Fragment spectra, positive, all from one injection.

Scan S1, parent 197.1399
84.081,999 (C5H10N+)
154.941,914
172.952,791
70.066,781 (C4H8N+)
136.931,639
86.097,317 (C5H12N+)
72.081,316 (C4H10N+)
84.045,237 (C4H6NO+)
179.129,228 (C9H15N4+ (loss of H2O))
55.055,202 (C4H7+)
67.055,200 (C5H7+)
110.071,197 (C5H8N3+ (loss of C4H9NO))
81.070,196 (C6H9+)
129.102,192 (C6H13N2O+ (loss of C3H4N2))
95.086,170 (C7H11+)
69.070,156 (C5H9+)
56.050,145 (C3H6N+)
93.070,145 (C7H9+)
137.107,141 (C8H13N2+ (loss of CH4N2O))
91.054,140 (C7H7+)
79.055,133 (C6H7+)
136.076,130 (C8H10NO+ (loss of CH7N3))
85.029,122
118.920,122
81.034,121 (C5H5O+)
197.140,116 (C9H17N4O+ (precursor))
190.963,111
180.065,110
ID: Ion formula probably C9H17N4O+. Retention time: 35 s.

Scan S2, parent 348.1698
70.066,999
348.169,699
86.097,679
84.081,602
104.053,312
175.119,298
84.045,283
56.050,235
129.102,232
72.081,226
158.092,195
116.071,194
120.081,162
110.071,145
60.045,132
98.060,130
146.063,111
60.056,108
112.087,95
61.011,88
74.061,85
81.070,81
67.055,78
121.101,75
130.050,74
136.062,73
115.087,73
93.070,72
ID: Small ions: 158.092 C6H12N3O2+, 130.050 C5H8NO3+, 121.101 C9H13+, 120.081 C8H10N+, 116.071 C5H10NO2+, 115.087 C5H11N2O+, 112.087 C5H10N3+, 110.071 C5H8N3+, 98.060 C5H8NO+, 93.070 C7H9+, 86.097 C5H12N+, 84.081 C5H10N+, 84.045 C4H6NO+, 81.070 C6H9+, 74.061 C3H8NO+, 72.081 C4H10N+, 70.066 C4H8N+, 67.055 C5H7+, 60.045 C2H6NO+, 56.050 C3H6N+. Possible markers: 120.081 (phenylalanine immonium), 86.097 (leucine or isoleucine immonium), 84.081 (lysine or pipecolate immonium). Ranked ion formulas (unconfirmed): C13H26N5O4S+, score 0.26. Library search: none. Retention time: 50 s.

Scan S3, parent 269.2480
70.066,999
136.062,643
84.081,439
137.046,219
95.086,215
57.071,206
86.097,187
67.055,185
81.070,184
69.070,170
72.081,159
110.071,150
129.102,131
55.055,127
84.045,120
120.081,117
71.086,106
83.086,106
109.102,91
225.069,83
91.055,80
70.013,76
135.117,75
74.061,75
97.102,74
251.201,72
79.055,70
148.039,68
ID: Small ions: 109.102 C8H13+, 97.102 C7H13+, 95.086 C7H11+, 83.086 C6H11+, 81.070 C6H9+, 71.086 C5H11+, 69.070 C5H9+, 67.055 C5H7+, 57.071 C4H9+, 55.055 C4H7+. Formula: undetermined. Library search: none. Retention time: 76 s.

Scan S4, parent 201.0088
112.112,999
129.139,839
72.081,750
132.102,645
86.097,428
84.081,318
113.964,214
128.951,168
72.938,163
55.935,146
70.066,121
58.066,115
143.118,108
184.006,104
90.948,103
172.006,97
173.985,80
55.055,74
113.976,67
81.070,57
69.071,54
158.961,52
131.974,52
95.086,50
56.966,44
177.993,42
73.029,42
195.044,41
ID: Probably not a sample metabolite as such: iron adduct ion, FeC7H10N2Na+. A better scan would help confirm this. Retention time: 84 s.

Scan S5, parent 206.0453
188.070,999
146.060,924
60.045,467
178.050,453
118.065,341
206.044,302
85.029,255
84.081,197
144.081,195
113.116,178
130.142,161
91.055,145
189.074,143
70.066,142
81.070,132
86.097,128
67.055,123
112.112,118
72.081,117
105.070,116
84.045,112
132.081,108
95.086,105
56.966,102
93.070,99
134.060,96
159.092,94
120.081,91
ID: Ion formula probably C10H8NO4+. Retention time: 103 s.

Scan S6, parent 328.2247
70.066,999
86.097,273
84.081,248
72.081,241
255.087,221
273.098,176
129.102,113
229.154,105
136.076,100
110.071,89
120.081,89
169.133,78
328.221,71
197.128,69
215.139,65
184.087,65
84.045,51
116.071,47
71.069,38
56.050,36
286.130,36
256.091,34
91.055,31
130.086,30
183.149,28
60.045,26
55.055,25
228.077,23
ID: Small ions: 120.081 C8H10N+, 110.071 C5H8N3+, 86.097 C5H12N+, 84.081 C5H10N+, 84.045 C4H6NO+, 72.081 C4H10N+, 70.066 C4H8N+. Possible markers: 86.097 (leucine or isoleucine immonium), 84.081 (lysine or pipecolate immonium), 70.066 (proline immonium). Formula: undetermined. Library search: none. Retention time: 136 s.

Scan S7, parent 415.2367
70.066,999 (C4H8N+)
86.097,407 (C5H12N+)
170.060,392 (C11H8NO+)
229.154,290 (C11H21N2O3+)
159.092,276 (C10H11N2+)
72.081,205 (C4H10N+)
84.081,180 (C5H10N+)
130.065,148 (C9H8N+)
398.207,125 (C22H28N3O4+ (loss of NH3))
181.049,124 (C9H9O4+)
415.232,102 (C22H31N4O4+ (precursor))
129.102,87 (C6H13N2O+)
132.081,86 (C9H10N+)
84.045,78 (C4H6NO+)
110.071,73 (C5H8N3+)
284.138,56
137.060,54 (C8H9O2+)
120.081,52 (C8H10N+)
171.064,49
107.049,45 (C7H7O+)
155.081,45 (C7H11N2O2+)
102.055,44 (C4H8NO2+)
71.069,38
69.071,36
116.071,36
171.113,34
55.055,33
399.211,33
ID: Ion formula probably C22H31N4O4+. A better scan would help confirm this. Retention time: 145 s.
Chance of each structure for C22H30N4O4 [M+H]+: CCC(C)C(NC(=O)C1CCCN1C(=O)C(N)Cc1c[nH]c2ccccc12)C(=O)O 0.31; CC(C)CC(NC(=O)C1CCCN1C(=O)C(N)Cc1c[nH]c2ccccc12)C(=O)O 0.03; none of these 0.66

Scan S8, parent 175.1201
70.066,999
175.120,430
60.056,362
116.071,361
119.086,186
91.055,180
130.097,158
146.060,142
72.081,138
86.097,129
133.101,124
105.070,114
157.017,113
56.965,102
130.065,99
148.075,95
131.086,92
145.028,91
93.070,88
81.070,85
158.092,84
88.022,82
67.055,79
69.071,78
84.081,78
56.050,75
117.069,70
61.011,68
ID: Small ions: 158.092 C6H12N3O2+, 130.097 C5H12N3O+, 116.071 C5H10NO2+, 93.070 C7H9+, 86.097 C5H12N+, 84.081 C5H10N+, 81.070 C6H9+, 72.081 C4H10N+, 70.066 C4H8N+, 69.071 C5H9+, 67.055 C5H7+, 56.050 C3H6N+. Possible markers: 70.066 (proline immonium). Formula: undetermined. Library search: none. Retention time: 145 s.

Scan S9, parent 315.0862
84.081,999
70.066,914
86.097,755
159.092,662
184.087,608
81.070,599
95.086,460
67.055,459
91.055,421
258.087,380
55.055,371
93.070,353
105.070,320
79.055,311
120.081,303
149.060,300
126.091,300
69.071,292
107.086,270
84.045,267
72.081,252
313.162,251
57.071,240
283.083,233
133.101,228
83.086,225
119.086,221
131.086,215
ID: Small ions: 159.092 C10H11N2+, 131.086 C10H11+, 120.081 C8H10N+, 119.086 C9H11+, 107.086 C8H11+, 105.070 C8H9+, 95.086 C7H11+, 93.070 C7H9+, 91.055 C7H7+, 86.097 C5H12N+, 84.081 C5H10N+, 84.045 C4H6NO+, 83.086 C6H11+, 81.070 C6H9+, 79.055 C6H7+, 72.081 C4H10N+, 70.066 C4H8N+, 69.071 C5H9+, 67.055 C5H7+, 57.071 C4H9+, 55.055 C4H7+. Possible markers: 159.092 (tryptophan immonium), 120.081 (phenylalanine immonium), 91.055 (benzyl or tropylium). Formula: undetermined. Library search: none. Retention time: 146 s.

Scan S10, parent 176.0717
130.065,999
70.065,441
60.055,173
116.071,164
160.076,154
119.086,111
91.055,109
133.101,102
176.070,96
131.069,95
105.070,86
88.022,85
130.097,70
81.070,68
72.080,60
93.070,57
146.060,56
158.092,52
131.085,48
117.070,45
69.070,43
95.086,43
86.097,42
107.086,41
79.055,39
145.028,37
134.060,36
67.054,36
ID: Ion formula probably C10H10NO2+. This spectrum alone may not be enough to confirm it. Retention time: 148 s.

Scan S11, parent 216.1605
198.149,999 (C11H20NO2+ (loss of H2O))
69.070,380 (C5H9+)
135.117,290 (C10H15+ (loss of CH7NO3))
173.006,289
91.055,261 (C7H7+)
95.086,246 (C7H11+)
81.070,212 (C6H9+)
152.143,175 (C10H18N+ (loss of CH2O2 + H2O))
67.055,170 (C5H7+)
93.070,167 (C7H9+)
55.055,161 (C4H7+)
107.086,156 (C8H11+)
199.151,145
153.127,140 (C10H17O+ (loss of CH5NO2))
164.001,136
72.081,126 (C4H10N+)
55.935,120
97.065,118 (C6H9O+)
79.055,115 (C6H7+)
84.081,109 (C5H10N+)
86.097,107 (C5H12N+)
70.066,103 (C4H8N+)
201.094,90
114.128,85 (C7H16N+)
201.115,85
57.071,81 (C4H9+)
180.138,81 (C11H18NO+ (loss of 2 H2O))
119.086,79 (C9H11+ (loss of C2H11NO3))
ID: Ion formula probably C11H22NO3+. Retention time: 148 s.

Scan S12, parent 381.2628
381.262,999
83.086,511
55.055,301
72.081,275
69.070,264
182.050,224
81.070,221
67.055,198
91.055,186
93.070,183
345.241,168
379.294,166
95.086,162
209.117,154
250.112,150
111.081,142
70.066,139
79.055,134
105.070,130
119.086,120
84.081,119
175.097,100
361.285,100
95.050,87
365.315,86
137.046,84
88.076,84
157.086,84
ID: Small ions: 137.046 C5H5N4O+, 119.086 C9H11+, 111.081 C7H11O+, 105.070 C8H9+, 95.086 C7H11+, 95.050 C6H7O+, 93.070 C7H9+, 91.055 C7H7+, 88.076 C4H10NO+, 84.081 C5H10N+, 83.086 C6H11+, 81.070 C6H9+, 79.055 C6H7+, 72.081 C4H10N+, 70.066 C4H8N+, 69.070 C5H9+, 67.055 C5H7+, 55.055 C4H7+. Possible markers: 91.055 (benzyl or tropylium), 84.081 (lysine or pipecolate immonium), 70.066 (proline immonium). Formula: undetermined. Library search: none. Retention time: 155 s.

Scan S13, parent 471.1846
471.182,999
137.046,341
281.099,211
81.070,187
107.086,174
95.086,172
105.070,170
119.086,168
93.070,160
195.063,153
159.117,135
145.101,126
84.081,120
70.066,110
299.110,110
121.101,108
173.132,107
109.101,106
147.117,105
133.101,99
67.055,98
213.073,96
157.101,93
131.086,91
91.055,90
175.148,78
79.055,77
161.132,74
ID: Small ions: 173.132 C13H17+, 161.132 C12H17+, 159.117 C12H15+, 157.101 C12H13+, 147.117 C11H15+, 145.101 C11H13+, 133.101 C10H13+, 131.086 C10H11+, 121.101 C9H13+, 119.086 C9H11+, 109.101 C8H13+, 107.086 C8H11+, 105.070 C8H9+, 95.086 C7H11+, 93.070 C7H9+, 91.055 C7H7+, 84.081 C5H10N+, 81.070 C6H9+, 79.055 C6H7+, 70.066 C4H8N+, 67.055 C5H7+. Possible markers: 91.055 (benzyl or tropylium), 84.081 (lysine or pipecolate immonium), 70.066 (proline immonium). Formula: undetermined. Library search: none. Retention time: 157 s.

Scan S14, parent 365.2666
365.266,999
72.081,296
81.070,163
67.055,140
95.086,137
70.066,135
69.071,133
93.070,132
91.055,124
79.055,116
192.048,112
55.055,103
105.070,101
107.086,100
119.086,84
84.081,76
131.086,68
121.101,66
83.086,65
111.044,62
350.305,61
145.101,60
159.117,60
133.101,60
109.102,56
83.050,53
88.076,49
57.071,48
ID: Small ions: 159.117 C12H15+, 145.101 C11H13+, 133.101 C10H13+, 131.086 C10H11+, 121.101 C9H13+, 119.086 C9H11+, 109.102 C8H13+, 107.086 C8H11+, 105.070 C8H9+, 95.086 C7H11+, 93.070 C7H9+, 91.055 C7H7+, 88.076 C4H10NO+, 84.081 C5H10N+, 83.086 C6H11+, 83.050 C5H7O+, 81.070 C6H9+, 79.055 C6H7+, 72.081 C4H10N+, 70.066 C4H8N+, 69.071 C5H9+, 67.055 C5H7+, 57.071 C4H9+, 55.055 C4H7+. Possible markers: 91.055 (benzyl or tropylium), 84.081 (lysine or pipecolate immonium), 70.066 (proline immonium). Formula: undetermined. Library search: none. Retention time: 159 s.

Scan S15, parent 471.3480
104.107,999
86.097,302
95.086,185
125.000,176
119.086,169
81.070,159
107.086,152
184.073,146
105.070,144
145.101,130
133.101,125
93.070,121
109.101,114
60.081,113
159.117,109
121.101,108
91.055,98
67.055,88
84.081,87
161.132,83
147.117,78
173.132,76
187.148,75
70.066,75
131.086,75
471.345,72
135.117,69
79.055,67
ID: Small ions: 173.132 C13H17+, 161.132 C12H17+, 159.117 C12H15+, 147.117 C11H15+, 145.101 C11H13+, 135.117 C10H15+, 133.101 C10H13+, 131.086 C10H11+, 121.101 C9H13+, 119.086 C9H11+, 109.101 C8H13+, 107.086 C8H11+, 105.070 C8H9+, 104.107 C5H14NO+, 95.086 C7H11+, 93.070 C7H9+, 91.055 C7H7+, 86.097 C5H12N+, 84.081 C5H10N+, 81.070 C6H9+, 79.055 C6H7+, 70.066 C4H8N+, 67.055 C5H7+, 60.081 C3H10N+. Possible markers: 104.107 (choline). Formula: undetermined. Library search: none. Retention time: 161 s.

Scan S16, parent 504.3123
504.311,999 (C27H47NNaO4S+ (precursor))
95.086,209 (C7H11+)
119.086,189 (C9H11+)
107.086,151 (C8H11+)
81.070,148 (C6H9+)
93.070,143 (C7H9+)
105.070,135 (C8H9+)
145.101,123 (C11H13+)
133.101,123 (C10H13+)
175.148,115 (C13H19+)
109.101,114 (C8H13+)
173.133,112 (C13H17+)
159.117,111 (C12H15+)
467.316,110
67.055,106 (C5H7+)
121.101,105 (C9H13+)
86.097,99 (C5H12N+)
147.117,88 (C11H15+)
91.055,85 (C7H7+)
131.086,77 (C10H11+)
70.066,75 (C4H8N+)
84.081,73 (C5H10N+)
135.117,72 (C10H15+)
439.320,70 (C27H44NaO3+ (loss of H3NOS))
161.133,70 (C12H17+)
104.107,67 (C5H14NO+)
79.055,66 (C6H7+)
157.101,58 (C12H13+)
ID: Tentatively CSCCNC1CCC2(C)C(C1)CC(O)C1C2CC(O)C2(C)C(C(C)CCC(=O)O)CCC12 or a related isomer (C27H47NO4S, [M+Na]+). Likely class: Steroids and steroid derivatives. This ion alone may not settle the call. Retention time: 165 s.

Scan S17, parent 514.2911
104.107,999 (C5H14NO+)
184.073,565 (C5H15NO4P+)
86.097,462 (C5H12N+)
125.000,192 (C2H6O4P+)
146.982,136
457.231,130
60.081,117 (C3H10N+)
512.335,116
455.217,110
514.287,82
105.111,60
71.074,59
69.070,46 (C5H9+)
185.077,42
81.070,41 (C6H9+)
95.086,40 (C7H11+)
67.055,38
55.055,32
98.984,30
311.258,29
456.222,28
87.100,27
57.034,24
79.055,24
93.070,22
83.086,21
ID: Tentatively the lipid LPC 18:5 (C26H44NO7P, [M+H]+). A better scan would help confirm this. Retention time: 169 s.

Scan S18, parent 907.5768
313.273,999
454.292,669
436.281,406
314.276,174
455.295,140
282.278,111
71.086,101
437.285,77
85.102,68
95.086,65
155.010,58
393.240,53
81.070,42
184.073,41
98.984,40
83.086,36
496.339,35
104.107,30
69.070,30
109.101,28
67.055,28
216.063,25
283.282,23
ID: The ion is C42H89N2O14P2+. Retention time: 175 s.

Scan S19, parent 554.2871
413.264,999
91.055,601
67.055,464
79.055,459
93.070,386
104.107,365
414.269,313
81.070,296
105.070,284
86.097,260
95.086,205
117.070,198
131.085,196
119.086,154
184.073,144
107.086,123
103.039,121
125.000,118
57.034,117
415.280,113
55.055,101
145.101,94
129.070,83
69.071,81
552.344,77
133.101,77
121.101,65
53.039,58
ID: Small ions: 145.101 C11H13+, 133.101 C10H13+, 131.085 C10H11+, 129.070 C10H9+, 121.101 C9H13+, 119.086 C9H11+, 117.070 C9H9+, 107.086 C8H11+, 105.070 C8H9+, 104.107 C5H14NO+, 103.039 C4H7O3+, 95.086 C7H11+, 93.070 C7H9+, 91.055 C7H7+, 86.097 C5H12N+, 81.070 C6H9+, 79.055 C6H7+, 69.071 C5H9+, 67.055 C5H7+, 57.034 C3H5O+, 55.055 C4H7+, 53.039 C4H5+. Possible markers: 104.107 (choline), 91.055 (benzyl or tropylium). Ranked ion formulas (unconfirmed): C30H40N3O7+, score 0.16; C25H45N3NaO7S+, score 0.12. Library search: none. Retention time: 176 s.

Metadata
Sample origin: Mus musculus
Instrument: Q Exactive Plus
Sample metadata: health: acute Chagas disease (T. cruzi infected); treatment: vehicle; material: large intestine tissue; intestine segment position: A; time: 10 days of treatment
Dataset: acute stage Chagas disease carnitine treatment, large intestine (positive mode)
